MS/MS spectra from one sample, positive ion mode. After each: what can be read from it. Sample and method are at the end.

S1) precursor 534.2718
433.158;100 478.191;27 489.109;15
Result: Ion formula probably C34H36N3O3+. A better scan would help confirm this. Retention 20.1 min.

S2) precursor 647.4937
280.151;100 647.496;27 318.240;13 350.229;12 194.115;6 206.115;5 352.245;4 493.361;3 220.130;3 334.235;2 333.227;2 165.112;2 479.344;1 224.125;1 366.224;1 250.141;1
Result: Likely formula C36H68N2O6 ([M+Na]+, ion C36H68N2NaO6+). A better scan would help confirm this. Estimated probability 0.71. Retention 20.5 min.
Peaks: 194.115: C9H17NNaO2+; 206.115: C10H17NNaO2+; 280.151: C13H23NNaO4+; 318.240: C18H33NNaO2+; 350.229: C18H33NNaO4+; 647.496: precursor

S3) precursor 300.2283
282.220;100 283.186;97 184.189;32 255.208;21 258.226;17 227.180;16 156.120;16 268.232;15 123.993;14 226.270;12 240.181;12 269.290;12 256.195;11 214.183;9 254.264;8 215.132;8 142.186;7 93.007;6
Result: Composition C18H31NNaO+; not identified further. Another ion of the same compound would help confirm this. Retention 20.6 min.

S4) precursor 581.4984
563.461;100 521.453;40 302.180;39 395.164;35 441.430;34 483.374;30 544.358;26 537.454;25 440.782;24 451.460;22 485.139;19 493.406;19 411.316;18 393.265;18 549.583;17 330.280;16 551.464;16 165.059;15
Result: Ion formula probably C36H66N2NaO2+. Another ion of the same compound would help confirm this. Retention 20.8 min.

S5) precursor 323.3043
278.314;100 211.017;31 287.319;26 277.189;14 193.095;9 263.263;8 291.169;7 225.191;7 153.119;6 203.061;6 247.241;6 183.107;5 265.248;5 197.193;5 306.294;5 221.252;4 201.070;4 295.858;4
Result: Composition C20H39N2O+; not identified further. A better scan would help confirm this. Some main peaks are unassigned, so the spectrum may be mixed. Retention 20.6 min.

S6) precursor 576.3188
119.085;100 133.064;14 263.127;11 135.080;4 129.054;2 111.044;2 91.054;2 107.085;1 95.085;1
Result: Low-mass fragments fit 119.085 C9H11+. Candidate ion formulas, none certain: C24H50NO14+ (100% of fragment height). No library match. Retention 20.3 min.

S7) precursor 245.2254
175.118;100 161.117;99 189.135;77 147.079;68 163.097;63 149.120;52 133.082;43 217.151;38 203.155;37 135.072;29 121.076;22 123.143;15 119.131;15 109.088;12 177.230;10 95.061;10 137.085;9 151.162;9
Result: Composition C18H29+; not identified further. A better scan would help confirm this. Some main peaks are unassigned, so the spectrum may be mixed. Retention 20.7 min.

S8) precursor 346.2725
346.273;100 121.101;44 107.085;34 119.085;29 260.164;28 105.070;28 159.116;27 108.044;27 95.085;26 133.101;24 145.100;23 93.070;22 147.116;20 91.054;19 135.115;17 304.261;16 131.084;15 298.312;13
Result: Likely formula C22H35NO2 ([M+H]+, ion C22H36NO2+). Estimated probability 0.70. Retention 20.4 min.
Peaks: 91.054: C7H7+; 93.070: C7H9+; 95.085: C7H11+; 105.070: C8H9+; 107.085: C8H11+; 108.044: C6H6NO+; 119.085: C9H11+; 121.101: C9H13+; 131.084: C10H11+; 133.101: C10H13+; 145.100: C11H13+; 147.116: C11H15+; 159.116: C12H15+; 260.164: C16H22NO2+ (loss of C6H14); 346.273: precursor
Possible structures for C22H35NO2 [M+H]+ (probability): C=C1CC23CCC4C(C)(CNC(C)=O)CCCC4(C)C2CCC1(O)C3: 0.24; something else: 0.76

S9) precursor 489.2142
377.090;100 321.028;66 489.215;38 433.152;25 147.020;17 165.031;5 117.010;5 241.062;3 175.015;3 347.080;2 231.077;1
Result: Losses from the precursor: C4H8 to 433.152. Candidate ion formulas, none certain: C23H39O7P2+ (100% of fragment height). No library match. Retention 20.2 min.

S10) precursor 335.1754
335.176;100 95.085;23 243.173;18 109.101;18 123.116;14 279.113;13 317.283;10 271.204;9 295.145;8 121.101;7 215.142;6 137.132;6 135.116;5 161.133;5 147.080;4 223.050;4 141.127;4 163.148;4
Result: Losses from the precursor: C4H8 to 279.113. Low-mass fragments fit 163.148 C12H19+, 161.133 C12H17+, 137.132 C10H17+, 135.116 C10H15+, 123.116 C9H15+, 121.101 C9H13+, 109.101 C8H13+, 95.085 C7H11+. Candidate ion formulas, none certain: C20H28ClO2+ (91% of fragment height). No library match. Retention 20.4 min.

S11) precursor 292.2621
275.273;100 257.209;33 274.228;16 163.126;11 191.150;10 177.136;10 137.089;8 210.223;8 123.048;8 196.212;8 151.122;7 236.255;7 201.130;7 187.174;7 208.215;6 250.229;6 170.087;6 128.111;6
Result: Ion formula probably C19H34NO+. Some main peaks are unassigned, so the spectrum may be mixed. Retention 20.4 min.

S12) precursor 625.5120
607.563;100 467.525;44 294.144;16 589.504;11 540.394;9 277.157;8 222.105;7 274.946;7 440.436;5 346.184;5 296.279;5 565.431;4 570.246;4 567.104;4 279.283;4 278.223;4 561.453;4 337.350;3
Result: Composition C36H69N2O6+; not identified further. A better scan would help confirm this. Some main peaks are unassigned, so the spectrum may be mixed. Retention 20.6 min.

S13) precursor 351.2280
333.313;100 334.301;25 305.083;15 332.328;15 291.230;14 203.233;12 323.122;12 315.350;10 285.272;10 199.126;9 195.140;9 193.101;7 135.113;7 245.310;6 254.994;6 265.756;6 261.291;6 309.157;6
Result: Ion formula probably C22H32NaO2+. Another ion of the same compound would help confirm this. Retention 20.5 min.

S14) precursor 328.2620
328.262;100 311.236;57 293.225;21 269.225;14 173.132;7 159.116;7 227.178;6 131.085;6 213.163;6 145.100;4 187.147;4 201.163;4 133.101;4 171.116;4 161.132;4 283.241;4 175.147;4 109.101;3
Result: Ion formula probably C22H34NO+. Estimated probability 0.80. Retention 20.4 min.
Peaks: 109.101: C8H13+; 131.085: C10H11+; 133.101: C10H13+; 145.100: C11H13+; 159.116: C12H15+; 161.132: C12H17+; 171.116: C13H15+; 173.132: C13H17+; 175.147: C13H19+; 187.147: C14H19+; 201.163: C15H21+; 213.163: C16H21+; 227.178: C17H23+; 269.225: C20H29+ (loss of C2H5NO); 283.241: C21H31+ (loss of CH3NO); 293.225: C22H29+ (loss of H2O + NH3); 311.236: C22H31O+ (loss of NH3); 328.262: precursor

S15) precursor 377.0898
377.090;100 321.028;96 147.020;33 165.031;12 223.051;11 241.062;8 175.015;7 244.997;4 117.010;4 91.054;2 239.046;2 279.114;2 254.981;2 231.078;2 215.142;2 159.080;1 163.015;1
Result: Likely metal adduct ion. Estimated probability 0.66. Retention 20.2 min.

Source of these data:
Species: Mus musculus
MS platform: LTQ Orbitrap Velos
Sample metadata: extract: MPLEx chloroform/methanol, lipid phase; material: brain cortex; time: 4 days; method: LC-MS/MS lipidomics, positive mode, C18 150 mm; strain: C57BL/6J; treatment: mock (PBS)
Data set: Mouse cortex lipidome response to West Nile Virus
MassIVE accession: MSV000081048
